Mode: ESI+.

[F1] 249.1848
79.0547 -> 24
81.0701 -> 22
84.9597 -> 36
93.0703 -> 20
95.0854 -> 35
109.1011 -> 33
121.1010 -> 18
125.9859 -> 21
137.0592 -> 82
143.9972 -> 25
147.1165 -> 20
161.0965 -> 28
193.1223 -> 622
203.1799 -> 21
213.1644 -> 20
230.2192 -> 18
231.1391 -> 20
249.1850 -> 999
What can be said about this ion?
Likely 3',5'-Bis(tert-butyl)-4'-hydroxyacetophenone, CC(=O)c1cc(C(C)(C)C)c(O)c(C(C)(C)C)c1 (C16H24O2, [M+H]+). (p = 0.76). RT = 621 s.
Structure candidates for C16H24O2 [M+H]+, most likely first: 0.76 3',5'-Bis(tert-butyl)-4'-hydroxyacetophenone, CC(=O)c1cc(C(C)(C)C)c(O)c(C(C)(C)C)c1; 0.05 1-(3,5-dibutyl-4-hydroxyphenyl)ethanone, CCCCc1cc(C(C)=O)cc(CCCC)c1O; 0.19 not listed
Peaks: 95.0854 C7H11+; 109.1011 C8H13+; 137.0592 C8H9O2+; 161.0965 C11H13O+ (C5H12O lost); 193.1223 C12H17O2+ from *c1cc(C(C)=O)cc(C(C)(C)C)c1O; 249.1850 C16H25O2+ (precursor)

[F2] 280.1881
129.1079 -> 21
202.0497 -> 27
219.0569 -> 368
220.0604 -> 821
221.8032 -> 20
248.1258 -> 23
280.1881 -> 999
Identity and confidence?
Ion formula C14H27NNaO3+; adduct and structure open. Another ion of the same compound would help confirm this. RT = 552 s

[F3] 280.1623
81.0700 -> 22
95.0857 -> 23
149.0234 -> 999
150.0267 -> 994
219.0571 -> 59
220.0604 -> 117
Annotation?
Ion formula C16H23O4+; adduct and structure open. The selected precursor is its M+1 isotope peak. RT = 637 s

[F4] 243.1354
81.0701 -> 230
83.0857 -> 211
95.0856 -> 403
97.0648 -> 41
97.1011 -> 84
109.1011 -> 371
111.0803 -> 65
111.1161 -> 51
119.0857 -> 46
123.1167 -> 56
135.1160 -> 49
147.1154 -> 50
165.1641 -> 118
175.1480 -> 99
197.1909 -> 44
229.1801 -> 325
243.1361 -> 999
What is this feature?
Tentatively 2,6-Di-tert-butyl-1,4-benzoquinone, CC(C)(C)C1=CC(=O)C=C(C(C)(C)C)C1=O (C14H20O2, [M+Na]+). Another ion of the same compound would help confirm this. (p = 0.59). RT = 613 s.
Peaks: 81.0701 C6H9+; 83.0857 C6H11+; 95.0856 C7H11+; 97.0648 C6H9O+; 97.1011 C7H13+; 109.1011 C8H13+; 111.0803 C7H11O+; 111.1161 C8H15+; 119.0857 C9H11+; 123.1167 C9H15+; 135.1160 C10H15+; 175.1480 C13H19+ (CHNaO2 lost); 243.1361 C14H20NaO2+ (precursor)

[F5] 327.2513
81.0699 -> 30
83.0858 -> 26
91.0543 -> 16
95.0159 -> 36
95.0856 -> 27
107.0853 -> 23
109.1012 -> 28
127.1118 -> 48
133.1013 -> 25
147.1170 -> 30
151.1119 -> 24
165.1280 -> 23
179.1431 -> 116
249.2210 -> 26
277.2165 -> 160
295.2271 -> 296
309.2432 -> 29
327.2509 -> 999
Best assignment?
Tentative composition C17H36NaO4+. Another ion of the same compound would help confirm this. RT = 641 s

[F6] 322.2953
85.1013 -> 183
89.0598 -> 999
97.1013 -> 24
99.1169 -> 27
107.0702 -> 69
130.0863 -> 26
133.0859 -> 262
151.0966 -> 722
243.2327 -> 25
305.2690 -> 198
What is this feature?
[M+NH4]+ of C17H36O4; a weak lead is 2-[2-(2-undecoxyethoxy)ethoxy]ethanol, CCCCCCCCCCCOCCOCCOCCO or something close to it. (p = 0.69). RT = 642 s.
Structure candidates for C17H36O4 [M+NH4]+, most likely first: 0.69 2-[2-(2-undecoxyethoxy)ethoxy]ethanol, CCCCCCCCCCCOCCOCCOCCO; 0.07 2-[2-[2-(9-methyldecoxy)ethoxy]ethoxy]ethanol, CC(C)CCCCCCCCOCCOCCOCCO; 0.24 not listed
Peaks: 85.1013 C6H13+; 107.0702 C4H11O3+; 151.0966 C6H15O4+; 305.2690 C17H37O4+ (NH3 lost)

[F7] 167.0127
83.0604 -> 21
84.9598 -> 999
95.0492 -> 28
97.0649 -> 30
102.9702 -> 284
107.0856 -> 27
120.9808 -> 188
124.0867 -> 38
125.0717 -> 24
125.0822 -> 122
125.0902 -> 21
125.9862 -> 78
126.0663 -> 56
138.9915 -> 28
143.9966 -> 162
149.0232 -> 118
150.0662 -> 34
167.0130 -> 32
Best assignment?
Reads as inorganic or metal-containing ion. (p = 0.80). RT = 611 s

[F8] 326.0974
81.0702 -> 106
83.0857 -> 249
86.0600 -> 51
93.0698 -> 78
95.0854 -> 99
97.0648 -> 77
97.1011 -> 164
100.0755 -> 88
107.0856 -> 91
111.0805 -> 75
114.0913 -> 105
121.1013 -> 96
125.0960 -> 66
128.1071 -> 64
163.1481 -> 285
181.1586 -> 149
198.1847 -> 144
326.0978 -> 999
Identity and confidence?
Candidate ion formulas, none certain: C16H21ClNO2S+ (score 0.59, explains 94%). Top candidate: [M+H]+ of C16H20ClNO2S. If C16H21ClNO2S+: fragments: 163.1481 C12H19+, 128.1071 C7H14NO+, 125.0960 C8H13O+, 121.1013 C9H13+, 114.0913 C6H12NO+, 111.0805 C7H11O+, 107.0856 C8H11+, 100.0755 C5H10NO+, 97.1011 C7H13+, 97.0648 C6H9O+, 95.0854 C7H11+, 93.0698 C7H9+, 86.0600 C4H8NO+, 83.0857 C6H11+, 81.0702 C6H9+. RT = 613 s

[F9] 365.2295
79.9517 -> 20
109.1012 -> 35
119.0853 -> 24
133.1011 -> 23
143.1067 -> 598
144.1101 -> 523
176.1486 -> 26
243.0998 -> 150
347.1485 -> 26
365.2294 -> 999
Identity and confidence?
Ion formula C19H34NaO5+; adduct and structure open. Another ion of the same compound would help confirm this. RT = 631 s

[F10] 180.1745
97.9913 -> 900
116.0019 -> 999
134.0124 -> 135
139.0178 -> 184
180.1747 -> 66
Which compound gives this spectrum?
Ion formula C12H22N+; adduct and structure open. This scan alone may not settle the call. Much of the strong signal is not assigned to this ion. RT = 549 s

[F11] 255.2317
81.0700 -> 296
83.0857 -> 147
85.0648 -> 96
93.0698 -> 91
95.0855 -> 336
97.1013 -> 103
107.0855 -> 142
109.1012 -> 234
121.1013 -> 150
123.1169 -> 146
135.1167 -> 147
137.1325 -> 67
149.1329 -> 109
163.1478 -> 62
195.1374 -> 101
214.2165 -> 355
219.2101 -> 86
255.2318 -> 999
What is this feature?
Ion formula C16H31O2+; adduct and structure open. (p = 1.00). RT = 637 s.
Peaks: 81.0700 C6H9+; 83.0857 C6H11+; 85.0648 C5H9O+; 93.0698 C7H9+; 95.0855 C7H11+; 97.1013 C7H13+; 107.0855 C8H11+; 109.1012 C8H13+; 121.1013 C9H13+; 123.1169 C9H15+; 135.1167 C10H15+; 137.1325 C10H17+; 219.2101 C16H27+ (2 H2O lost); 255.2318 C16H31O2+ (precursor)

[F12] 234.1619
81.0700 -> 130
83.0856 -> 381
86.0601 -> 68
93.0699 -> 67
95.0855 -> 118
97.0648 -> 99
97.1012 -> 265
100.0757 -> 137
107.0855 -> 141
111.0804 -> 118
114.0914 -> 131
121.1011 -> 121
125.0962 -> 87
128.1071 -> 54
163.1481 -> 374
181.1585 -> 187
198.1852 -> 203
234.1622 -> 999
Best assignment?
[M+H]+ of C12H24ClNO; a weak lead is 12-chlorododecanamide, NC(=O)CCCCCCCCCCCCl or something close to it. (p = 0.68). RT = 589 s.
Structure candidates for C12H24ClNO [M+H]+, most likely first: 0.68 12-chlorododecanamide, NC(=O)CCCCCCCCCCCCl; 0.32 not listed
Peaks: 81.0700 C6H9+; 83.0856 C6H11+; 86.0601 C4H8NO+; 93.0699 C7H9+; 95.0855 C7H11+; 97.0648 C6H9O+; 97.1012 C7H13+; 100.0757 C5H10NO+; 107.0855 C8H11+; 111.0804 C7H11O+; 114.0914 C6H12NO+; 121.1011 C9H13+; 125.0962 C8H13O+; 128.1071 C7H14NO+; 198.1852 C12H24NO+ (HCl lost); 234.1622 C12H25ClNO+ (precursor)

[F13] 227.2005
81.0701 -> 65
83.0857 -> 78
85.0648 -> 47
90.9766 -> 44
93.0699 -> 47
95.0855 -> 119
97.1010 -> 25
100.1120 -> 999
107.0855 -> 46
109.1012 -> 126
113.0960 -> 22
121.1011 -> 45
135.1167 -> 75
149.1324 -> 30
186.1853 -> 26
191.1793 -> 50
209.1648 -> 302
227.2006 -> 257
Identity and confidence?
C14H27O2+; most likely C14H26O2 as [M+H]+. No structure assigned. Much of the strong signal is not assigned to this ion. RT = 606 s

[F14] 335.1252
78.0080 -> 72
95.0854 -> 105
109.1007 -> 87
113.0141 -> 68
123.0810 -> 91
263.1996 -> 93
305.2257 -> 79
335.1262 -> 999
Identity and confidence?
[M+Na]+ of C19H20O4; a weak lead is Benzyl butyl phthalate, CCCCOC(=O)c1ccccc1C(=O)OCc1ccccc1 or something close to it. Another ion of the same compound would help confirm this. (p = 0.61). RT = 634 s.
Peaks: 95.0854 C7H11+; 109.1007 C8H13+; 123.0810 C8H11O+; 335.1262 C19H20NaO4+ (precursor)

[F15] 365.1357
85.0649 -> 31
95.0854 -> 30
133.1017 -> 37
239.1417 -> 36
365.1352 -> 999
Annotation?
Tentative composition C20H22NaO5+. This scan alone may not settle the call. (p = 0.87). RT = 622 s.
Peaks: 85.0649 C5H9O+; 95.0854 C7H11+; 133.1017 C10H13+; 365.1352 C20H22NaO5+ (precursor)

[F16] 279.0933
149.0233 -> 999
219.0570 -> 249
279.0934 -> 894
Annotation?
Ion formula C18H16OP+; adduct and structure open. This scan alone may not settle the call. Much of the strong signal is not assigned to this ion. RT = 637 s

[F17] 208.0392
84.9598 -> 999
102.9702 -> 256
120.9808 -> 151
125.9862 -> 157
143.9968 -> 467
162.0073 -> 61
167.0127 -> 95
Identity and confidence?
Reads as calcium adduct ion (CaC7H10N3O2+). (p = 0.80). RT = 564 s

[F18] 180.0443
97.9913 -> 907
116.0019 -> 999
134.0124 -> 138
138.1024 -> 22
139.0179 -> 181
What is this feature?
Reads as calcium adduct ion (CaC6H10N3O+). (p = 0.90). RT = 568 s

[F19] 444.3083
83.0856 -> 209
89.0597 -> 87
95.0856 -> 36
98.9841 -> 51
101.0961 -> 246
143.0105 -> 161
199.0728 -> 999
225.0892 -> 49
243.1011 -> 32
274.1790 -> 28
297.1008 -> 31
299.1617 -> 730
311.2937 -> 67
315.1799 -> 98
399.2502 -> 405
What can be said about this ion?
C20H47NO7P+; most likely C20H43O7P as [M+NH4]+. No structure assigned. (p = 0.84). RT = 628 s.
Structure candidates for C20H43O7P [M+NH4]+, most likely first: 0.10 CCCCCCOCCOP(=O)(OCCOCCCC)OCCOCCCC (in silico); 0.90 not listed
Peaks: 83.0856 C6H11+; 89.0597 C4H9O2+; 98.9841 H4O4P+; 101.0961 C6H13O+; 143.0105 C2H8O5P+; 199.0728 C6H16O5P+; 225.0892 C8H18O5P+; 299.1617 C12H28O6P+; 399.2502 C18H40O7P+ (C2H7N lost)

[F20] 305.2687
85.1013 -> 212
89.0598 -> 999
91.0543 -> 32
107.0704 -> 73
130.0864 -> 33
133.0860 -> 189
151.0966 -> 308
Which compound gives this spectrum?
Likely 2-[2-(2-undecoxyethoxy)ethoxy]ethanol, CCCCCCCCCCCOCCOCCOCCO or a close isomer (C17H36O4, [M+H]+). (p = 0.71). RT = 642 s.
Structure candidates for C17H36O4 [M+H]+, most likely first: 0.71 2-[2-(2-undecoxyethoxy)ethoxy]ethanol, CCCCCCCCCCCOCCOCCOCCO; 0.03 2-[2-[2-(8-methyldecoxy)ethoxy]ethoxy]ethanol, CCC(C)CCCCCCCOCCOCCOCCO; 0.26 not listed
Peaks: 85.1013 C6H13+; 107.0704 C4H11O3+; 151.0966 C6H15O4+

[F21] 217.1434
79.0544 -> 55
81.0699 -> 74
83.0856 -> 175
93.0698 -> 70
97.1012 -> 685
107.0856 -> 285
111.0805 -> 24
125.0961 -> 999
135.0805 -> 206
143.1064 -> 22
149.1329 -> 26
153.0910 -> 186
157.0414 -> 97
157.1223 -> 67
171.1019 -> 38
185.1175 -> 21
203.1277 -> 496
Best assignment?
Likely Dimethyl azelate, COC(=O)CCCCCCCC(=O)OC (C11H20O4, [M+H]+). (p = 0.71). RT = 556 s.
Structure candidates for C11H20O4 [M+H]+, most likely first: 0.71 Dimethyl azelate, COC(=O)CCCCCCCC(=O)OC; 0.04 10-Methoxy-10-oxodecanoic acid, COC(=O)CCCCCCCCC(=O)O; 0.25 not listed
Peaks: 79.0544 C6H7+; 81.0699 C6H9+; 83.0856 C6H11+; 93.0698 C7H9+; 97.1012 C7H13+; 107.0856 C8H11+; 125.0961 C8H13O+ (C3H8O3 lost); 135.0805 C9H11O+ (C2H10O3 lost); 153.0910 C9H13O2+ (C2H8O2 lost); 157.1223 C9H17O2+ from *CCCCCCCC(=O)OC; 203.1277 C10H19O4+ (CH2 lost)

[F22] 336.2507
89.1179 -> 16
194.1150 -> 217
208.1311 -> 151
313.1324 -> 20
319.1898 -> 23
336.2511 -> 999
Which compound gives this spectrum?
Tentative composition C18H35NNaO3+. (p = 0.62). RT = 572 s.
Peaks: 194.1150 C9H17NNaO2+; 208.1311 C10H19NNaO2+; 336.2511 C18H35NNaO3+ (precursor)

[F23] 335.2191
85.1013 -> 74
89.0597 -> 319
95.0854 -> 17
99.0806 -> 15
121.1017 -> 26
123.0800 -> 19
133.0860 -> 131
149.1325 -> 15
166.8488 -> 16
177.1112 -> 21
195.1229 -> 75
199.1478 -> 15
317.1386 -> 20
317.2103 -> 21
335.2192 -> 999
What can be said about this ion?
Tentative composition C18H32NaO4+. This scan alone may not settle the call. (p = 0.76). RT = 622 s.
Peaks: 85.1013 C6H13+; 95.0854 C7H11+; 99.0806 C6H11O+; 121.1017 C9H13+; 123.0800 C8H11O+; 149.1325 C11H17+; 199.1478 C15H19+; 335.2192 C18H32NaO4+ (precursor)

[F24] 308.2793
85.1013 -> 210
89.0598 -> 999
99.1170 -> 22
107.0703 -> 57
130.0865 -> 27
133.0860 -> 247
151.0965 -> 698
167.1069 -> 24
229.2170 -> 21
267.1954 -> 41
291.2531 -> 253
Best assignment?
[M+NH4]+ of C16H34O4; a weak lead is 2-[2-(2-decoxyethoxy)ethoxy]ethanol, CCCCCCCCCCOCCOCCOCCO or something close to it. Class: Organooxygen compounds. (p = 0.56). RT = 624 s.
Structure candidates for C16H34O4 [M+NH4]+, most likely first: 0.56 2-[2-(2-decoxyethoxy)ethoxy]ethanol, CCCCCCCCCCOCCOCCOCCO; 0.11 2-[2-[2-(8-methylnonoxy)ethoxy]ethoxy]ethanol, CC(C)CCCCCCCOCCOCCOCCO; 0.33 not listed
Peaks: 85.1013 C6H13+; 107.0703 C4H11O3+; 151.0965 C6H15O4+; 291.2531 C16H35O4+ (NH3 lost)

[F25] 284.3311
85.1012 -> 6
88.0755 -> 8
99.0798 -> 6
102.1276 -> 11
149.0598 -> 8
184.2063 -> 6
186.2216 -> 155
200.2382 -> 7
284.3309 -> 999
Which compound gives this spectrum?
Tentative composition C19H42N+. (p = 0.77). RT = 603 s.
Peaks: 85.1012 C6H13+; 102.1276 C6H16N+; 184.2063 C12H26N+; 186.2216 C12H28N+ (C7H14 lost); 200.2382 C13H30N+ (C6H12 lost); 284.3309 C19H42N+ (precursor)

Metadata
Source given for the study: environmental samples
Instrument: Q Exactive
Preparation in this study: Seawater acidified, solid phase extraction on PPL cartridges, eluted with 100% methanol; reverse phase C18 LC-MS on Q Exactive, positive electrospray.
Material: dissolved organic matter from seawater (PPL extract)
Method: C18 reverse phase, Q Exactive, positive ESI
Extract: solid phase extraction (PPL), methanol
Dataset: Lab ETNP 2017 and 2018
